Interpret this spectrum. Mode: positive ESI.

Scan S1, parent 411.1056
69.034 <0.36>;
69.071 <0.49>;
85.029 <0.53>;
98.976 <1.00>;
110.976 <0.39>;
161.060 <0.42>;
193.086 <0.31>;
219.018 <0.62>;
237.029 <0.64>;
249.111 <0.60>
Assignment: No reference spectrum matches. No confident formula. Fragments with one fitting formula: 85.029 C4H5O2+, 69.071 C5H9+, 69.034 C4H5O+. Energy setting: 27.5.

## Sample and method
Species named by the depositors: Camellia sinensis
Acquired on: Q Exactive
Data set: Reference metabolome of Camellia sinensis, several tissues, redundant spectra removed
